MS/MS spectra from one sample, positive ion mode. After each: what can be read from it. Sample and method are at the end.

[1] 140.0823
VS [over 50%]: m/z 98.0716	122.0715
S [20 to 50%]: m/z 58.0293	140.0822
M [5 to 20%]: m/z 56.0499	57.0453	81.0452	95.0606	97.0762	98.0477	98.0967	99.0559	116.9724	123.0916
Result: C6H10N3O+; most likely C6H9N3O as [M+H]+. No structure assigned. (p = 0.84). RT 490 s.
Peak formulas, by exact mass: 56.0499 C3H6N+ (loss of C3H4N2O); 57.0453 C2H5N2+ (loss of C4H5NO); 58.0293 C2H4NO+ (loss of C4H6N2); 81.0452 C4H5N2+ (loss of C2H5NO); 95.0606 C5H7N2+ (loss of CH3NO); 97.0762 C5H9N2+ (loss of HNCO); 98.0716 C4H8N3+ (loss of C2H2O); 99.0559 C4H7N2O+ (loss of C2H3N); 122.0715 C6H8N3+ (loss of H2O); 140.0822 C6H10N3O+ (precursor)

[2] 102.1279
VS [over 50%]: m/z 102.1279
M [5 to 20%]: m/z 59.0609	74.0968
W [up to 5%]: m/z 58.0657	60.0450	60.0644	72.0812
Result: Composition C6H16N+; not identified further. Class: Organonitrogen compounds. (p = 0.97). RT 465 s.
Peak formulas, by exact mass: 58.0657 C3H8N+ (loss of C3H8); 72.0812 C4H10N+ (loss of C2H6); 74.0968 C4H12N+ (loss of C2H4); 102.1279 C6H16N+ (precursor)

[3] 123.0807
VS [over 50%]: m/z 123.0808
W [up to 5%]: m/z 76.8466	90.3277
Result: Ion formula probably C8H11O+. This scan alone may not settle the call. RT 439 s.

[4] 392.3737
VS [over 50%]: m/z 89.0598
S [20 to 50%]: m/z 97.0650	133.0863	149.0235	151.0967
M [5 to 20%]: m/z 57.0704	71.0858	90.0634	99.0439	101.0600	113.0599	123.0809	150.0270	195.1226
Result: Tentatively 2-[2-(2-hexadecoxyethoxy)ethoxy]ethanol, CCCCCCCCCCCCCCCCOCCOCCOCCO or a related isomer (C22H46O4, [M+NH4]+). This scan alone may not settle the call. (p = 0.59). RT 429 s.
Peak formulas, by exact mass: 57.0704 C4H9+; 71.0858 C5H11+; 97.0650 C6H9O+; 99.0439 C5H7O2+; 101.0600 C5H9O2+; 113.0599 C6H9O2+; 151.0967 C6H15O4+
Structure candidates for C22H46O4 [M+NH4]+, most likely first: 2-[2-(2-hexadecoxyethoxy)ethoxy]ethanol, CCCCCCCCCCCCCCCCOCCOCCOCCO, p=59%; something else, p=41%

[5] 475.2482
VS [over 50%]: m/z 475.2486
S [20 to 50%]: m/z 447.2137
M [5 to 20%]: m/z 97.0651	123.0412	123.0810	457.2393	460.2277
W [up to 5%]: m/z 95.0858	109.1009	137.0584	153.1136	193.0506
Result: Neutral losses: H2O to 457.2393. Small ions: 153.1136 C7H13N4+, 109.1009 C8H13+, 97.0651 C6H9O+, 95.0858 C7H11+. No formula scored well. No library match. RT 438 s.

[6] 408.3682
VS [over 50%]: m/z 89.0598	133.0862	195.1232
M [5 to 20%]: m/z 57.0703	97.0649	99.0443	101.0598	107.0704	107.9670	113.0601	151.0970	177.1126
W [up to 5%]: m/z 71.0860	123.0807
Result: Tentatively 2-[2-[2-(2-tetradecoxyethoxy)ethoxy]ethoxy]ethanol, CCCCCCCCCCCCCCOCCOCCOCCOCCO or a related isomer (C22H46O5, [M+NH4]+). (p = 0.63). RT 432 s.
Peak formulas, by exact mass: 57.0703 C4H9+; 71.0860 C5H11+; 97.0649 C6H9O+; 99.0443 C5H7O2+; 101.0598 C5H9O2+; 107.0704 C4H11O3+; 113.0601 C6H9O2+; 151.0970 C6H15O4+; 195.1232 C8H19O5+
Structure candidates for C22H46O5 [M+NH4]+, most likely first: 2-[2-[2-(2-tetradecoxyethoxy)ethoxy]ethoxy]ethanol, CCCCCCCCCCCCCCOCCOCCOCCOCCO, p=63%; something else, p=37%

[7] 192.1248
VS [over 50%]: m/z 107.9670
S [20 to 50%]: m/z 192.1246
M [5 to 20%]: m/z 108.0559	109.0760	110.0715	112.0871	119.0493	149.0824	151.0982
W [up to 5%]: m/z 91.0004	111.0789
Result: Composition C9H14N5+; not identified further. Much of the strong signal is not assigned to this ion. RT 489 s.

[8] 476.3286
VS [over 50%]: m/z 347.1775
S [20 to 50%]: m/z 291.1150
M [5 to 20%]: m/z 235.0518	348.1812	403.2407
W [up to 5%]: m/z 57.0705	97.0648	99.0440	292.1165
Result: [M+NH4]+ of C28H43O3P; best candidate, uncertain: bis(2,4-ditert-butylphenyl) hydrogen phosphite, CC(C)(C)c1ccc(OP(O)Oc2ccc(C(C)(C)C)cc2C(C)(C)C)c(C(C)(C)C)c1. (p = 0.56). RT 489 s.
Peak formulas, by exact mass: 57.0705 C4H9+; 235.0518 C12H12O3P+; 291.1150 C16H20O3P+ (loss of C12H27N); 347.1775 C20H28O3P+ (loss of C8H19N); 403.2407 C24H36O3P+ (loss of C4H11N)
Structure candidates for C28H43O3P [M+NH4]+, most likely first: bis(2,4-ditert-butylphenyl) hydrogen phosphite, CC(C)(C)c1ccc(OP(O)Oc2ccc(C(C)(C)C)cc2C(C)(C)C)c(C(C)(C)C)c1, p=56%; something else, p=44%

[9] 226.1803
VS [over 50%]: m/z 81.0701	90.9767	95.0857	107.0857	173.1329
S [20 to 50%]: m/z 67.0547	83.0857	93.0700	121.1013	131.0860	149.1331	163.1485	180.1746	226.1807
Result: Composition C13H24NO2+; not identified further. (p = 1.00). RT 442 s.
Peak formulas, by exact mass: 67.0547 C5H7+ (loss of C8H17NO2); 81.0701 C6H9+ (loss of C7H15NO2); 83.0857 C6H11+ (loss of C7H13NO2); 93.0700 C7H9+ (loss of C6H15NO2); 95.0857 C7H11+ (loss of C6H13NO2); 107.0857 C8H11+ (loss of C5H13NO2); 121.1013 C9H13+ (loss of C4H11NO2); 131.0860 C10H11+ (loss of C3H13NO2); 149.1331 C11H17+ (loss of C2H7NO2); 163.1485 C12H19+ (loss of CH5NO2); 173.1329 C13H17+ (loss of 2 H2O + NH3); 180.1746 C12H22N+ (loss of CH2O2); 226.1807 C13H24NO2+ (precursor)

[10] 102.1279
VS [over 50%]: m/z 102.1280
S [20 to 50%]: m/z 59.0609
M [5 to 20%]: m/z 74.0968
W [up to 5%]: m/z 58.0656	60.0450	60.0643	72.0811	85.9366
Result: Composition C6H16N+; not identified further. RT 496 s.

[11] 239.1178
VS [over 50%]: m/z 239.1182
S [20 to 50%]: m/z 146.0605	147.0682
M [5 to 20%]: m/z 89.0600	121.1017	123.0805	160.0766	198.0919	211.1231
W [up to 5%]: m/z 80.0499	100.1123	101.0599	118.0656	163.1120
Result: C15H15N2O+; most likely C15H14N2O as [M+H]+. No structure assigned. This scan alone may not settle the call. (p = 0.82). RT 480 s.
Peak formulas, by exact mass: 80.0499 C5H6N+ (loss of C10H9NO); 118.0656 C8H8N+ (loss of C7H7NO); 146.0605 C9H8NO+ (loss of C6H7N); 147.0682 C9H9NO+•; 160.0766 C10H10NO+ (loss of C5H5N); 198.0919 C13H12NO+ (loss of C2H3N); 211.1231 C14H15N2+ (loss of CO); 239.1182 C15H15N2O+ (precursor)
Structure candidates for C15H14N2O [M+H]+, most likely first: 1-methyl-3-(pyridin-4-ylmethyl)-3H-indol-2-one, CN1C(=O)C(Cc2ccncc2)c2ccccc21, p=8%; 1-methyl-3-(pyridin-3-ylmethyl)-3H-indol-2-one, CN1C(=O)C(Cc2cccnc2)c2ccccc21, p=3%; something else, p=89%

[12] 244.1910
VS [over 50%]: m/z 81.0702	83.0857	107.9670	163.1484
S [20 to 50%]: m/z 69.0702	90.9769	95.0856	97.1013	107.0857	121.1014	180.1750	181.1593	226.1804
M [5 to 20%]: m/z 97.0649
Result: C13H26NO3+; most likely C13H25NO3 as [M+H]+. No structure assigned. (p = 0.91). RT 446 s.
Peak formulas, by exact mass: 69.0702 C5H9+ (loss of C8H17NO3); 81.0702 C6H9+ (loss of C7H17NO3); 83.0857 C6H11+ (loss of C7H15NO3); 95.0856 C7H11+ (loss of C6H15NO3); 97.0649 C6H9O+ (loss of C7H17NO2); 97.1013 C7H13+ (loss of C6H13NO3); 107.0857 C8H11+ (loss of C5H15NO3); 121.1014 C9H13+ (loss of C4H13NO3); 163.1484 C12H19+ (loss of CH7NO3); 180.1750 C12H22N+ (loss of CH2O2 + H2O); 181.1593 C12H21O+ (loss of CH5NO2); 226.1804 C13H24NO2+ (loss of H2O)
Structure candidates for C13H25NO3 [M+H]+, most likely first: 13-amino-13-oxotridecanoic acid, NC(=O)CCCCCCCCCCCC(=O)O (in silico), p=13%; something else, p=87%

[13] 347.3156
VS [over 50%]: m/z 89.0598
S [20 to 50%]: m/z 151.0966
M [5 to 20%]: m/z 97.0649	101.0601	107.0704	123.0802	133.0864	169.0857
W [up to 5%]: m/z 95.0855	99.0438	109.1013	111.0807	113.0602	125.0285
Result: Tentatively 2-[2-(2-tetradecoxyethoxy)ethoxy]ethanol, CCCCCCCCCCCCCCOCCOCCOCCO or a related isomer (C20H42O4, [M+H]+). (p = 0.55). RT 429 s.
Peak formulas, by exact mass: 95.0855 C7H11+; 97.0649 C6H9O+; 101.0601 C5H9O2+; 107.0704 C4H11O3+; 151.0966 C6H15O4+ (loss of C14H28)
Structure candidates for C20H42O4 [M+H]+, most likely first: 2-[2-(2-tetradecoxyethoxy)ethoxy]ethanol, CCCCCCCCCCCCCCOCCOCCOCCO, p=55%; something else, p=45%

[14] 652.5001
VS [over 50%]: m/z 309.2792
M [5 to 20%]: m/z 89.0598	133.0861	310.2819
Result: Tentatively CCCCCCCCC=CCCCCCCCC(=O)OCCOCCOCCOCCOCCOCCOCCOCCO or a related isomer (C34H66O10, [M+NH4]+). (p = 0.59). RT 449 s.
Peak formulas, by exact mass: 309.2792 C20H37O2+
Structure candidates for C34H66O10 [M+NH4]+, most likely first: CCCCCCCCC=CCCCCCCCC(=O)OCCOCCOCCOCCOCCOCCOCCOCCO, p=59%; something else, p=41%

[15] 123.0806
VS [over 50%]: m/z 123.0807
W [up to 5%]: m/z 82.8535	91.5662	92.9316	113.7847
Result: Composition C8H11O+; not identified further. This scan alone may not settle the call. RT 429 s.

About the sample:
Sample origin: Homo sapiens
Instrument: Q Exactive
Sample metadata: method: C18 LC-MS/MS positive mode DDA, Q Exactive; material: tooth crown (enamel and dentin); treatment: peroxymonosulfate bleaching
Project: phase 3 300 human teeth samples
Tags: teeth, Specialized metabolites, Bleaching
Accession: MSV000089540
